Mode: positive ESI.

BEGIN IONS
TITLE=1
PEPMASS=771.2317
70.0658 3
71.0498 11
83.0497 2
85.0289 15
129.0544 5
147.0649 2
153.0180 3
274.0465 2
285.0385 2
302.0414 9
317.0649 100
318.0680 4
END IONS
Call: [M+H]+ of C34H42O20; a weak lead is COc1cc(-c2oc3cc(OC4OC(COC5OC(C)C(O)C(O)C5O)C(O)C(O)C4O)cc(O)c3c(=O)c2OC2OC(C)C(O)C(O)C2O)ccc1O or something close to it. Class: Flavonoids. Confidence 0.52. Energy setting: 27.5.
Fragment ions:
  71.0498 = C4H7O+
  85.0289 = C4H5O2+
  129.0544 = C6H9O3+
  317.0649 = C16H13O7+

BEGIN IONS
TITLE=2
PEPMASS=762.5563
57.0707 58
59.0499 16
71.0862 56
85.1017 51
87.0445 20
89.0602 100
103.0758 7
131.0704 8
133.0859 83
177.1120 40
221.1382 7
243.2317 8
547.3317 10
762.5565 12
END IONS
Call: Ion C37H80NO14+, likely [M+NH4]+ of C37H76O14; structure open. Class: Organooxygen compounds. Confidence 0.87. Energy setting: 27.5.
Possible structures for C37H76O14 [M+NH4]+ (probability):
  CCCCCCCCCCCOCCOCCOCCOCCOCCOCCOCCOCCOCCOCCOCCOCCOCCO 0.46
  not listed 0.54
Fragment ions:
  57.0707 = C4H9+
  59.0499 = C3H7O+
  71.0862 = C5H11+
  85.1017 = C6H13+
  87.0445 = C4H7O2+
  89.0602 = C4H9O2+
  103.0758 = C5H11O2+
  131.0704 = C6H11O3+
  133.0859 = C6H13O3+
  177.1120 = C8H17O4+
  221.1382 = C10H21O5+
  243.2317 = C15H31O2+
  547.3317 = C24H51O13+
  762.5565 = C37H80NO14+ (precursor)

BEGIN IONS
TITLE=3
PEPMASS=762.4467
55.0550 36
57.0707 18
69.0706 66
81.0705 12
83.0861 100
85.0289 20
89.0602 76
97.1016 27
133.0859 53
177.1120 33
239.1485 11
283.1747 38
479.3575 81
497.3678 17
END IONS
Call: Low-mass fragments fit 97.1016 C7H13+, 89.0602 C4H9O2+, 85.0289 C4H5O2+, 83.0861 C6H11+, 81.0705 C6H9+, 69.0706 C5H9+, 57.0707 C4H9+, 55.0550 C4H7+. No confident formula. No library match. Energy setting: 27.5.

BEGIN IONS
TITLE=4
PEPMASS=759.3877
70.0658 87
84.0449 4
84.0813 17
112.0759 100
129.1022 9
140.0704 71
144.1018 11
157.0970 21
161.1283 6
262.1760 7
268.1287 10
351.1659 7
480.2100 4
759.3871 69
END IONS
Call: Low-mass fragments fit 112.0759 C6H10NO+, 84.0813 C5H10N+, 70.0658 C4H8N+. No confident formula. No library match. Energy setting: 27.5.

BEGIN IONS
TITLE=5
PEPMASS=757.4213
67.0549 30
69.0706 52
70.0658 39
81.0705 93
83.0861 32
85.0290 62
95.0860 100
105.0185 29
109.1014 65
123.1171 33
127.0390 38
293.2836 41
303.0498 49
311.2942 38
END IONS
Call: Low-mass fragments fit 123.1171 C9H15+, 109.1014 C8H13+, 105.0185 C3H5O4+, 95.0860 C7H11+, 85.0290 C4H5O2+, 83.0861 C6H11+, 81.0705 C6H9+, 70.0658 C4H8N+, 69.0706 C5H9+, 67.0549 C5H7+. No confident formula. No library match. Energy setting: 27.5.

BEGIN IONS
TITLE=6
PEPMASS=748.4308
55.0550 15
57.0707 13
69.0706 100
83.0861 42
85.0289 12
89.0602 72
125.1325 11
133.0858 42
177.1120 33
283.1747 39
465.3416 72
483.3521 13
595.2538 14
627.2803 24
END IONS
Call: Low-mass fragments fit 125.1325 C9H17+, 89.0602 C4H9O2+, 85.0289 C4H5O2+, 83.0861 C6H11+, 69.0706 C5H9+, 57.0707 C4H9+, 55.0550 C4H7+. Formula candidates: C33H66NO17+ 0.33. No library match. Energy setting: 27.5.

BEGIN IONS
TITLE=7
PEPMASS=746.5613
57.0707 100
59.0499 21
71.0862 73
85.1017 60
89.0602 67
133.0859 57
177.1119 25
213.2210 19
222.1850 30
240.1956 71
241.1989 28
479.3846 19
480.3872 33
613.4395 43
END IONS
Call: Tentative composition C37H80NO13+. Confidence 0.77. Energy setting: 27.5.
Fragment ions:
  57.0707 = C4H9+
  59.0499 = C3H7O+
  71.0862 = C5H11+
  85.1017 = C6H13+
  89.0602 = C4H9O2+
  133.0859 = C6H13O3+
  177.1119 = C8H17O4+
  213.2210 = C14H29O+
  222.1850 = C14H24NO+
  240.1956 = C14H26NO2+

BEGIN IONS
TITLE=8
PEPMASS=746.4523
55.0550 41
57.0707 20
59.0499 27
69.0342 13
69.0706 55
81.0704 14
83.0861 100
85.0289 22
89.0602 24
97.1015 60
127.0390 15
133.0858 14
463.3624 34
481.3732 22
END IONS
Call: Formula candidates: C34H68NO16+ 0.52. If right, neutral C34H64O16, [M+NH4]+. Under C34H68NO16+: peaks explained: 481.3732 C25H53O8+, 463.3624 C25H51O7+, 133.0858 C6H13O3+, 127.0390 C6H7O3+, 97.1015 C7H13+, 89.0602 C4H9O2+, 85.0289 C4H5O2+, 83.0861 C6H11+, 81.0704 C6H9+, 69.0706 C5H9+, 69.0342 C4H5O+, 59.0499 C3H7O+, 57.0707 C4H9+, 55.0550 C4H7+. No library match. Energy setting: 27.5.

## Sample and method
Organism listed for the study: Carica papaya
Acquired on: Q Exactive
Study: Reference metabolome of Carica papaya, several tissues, redundant spectra removed
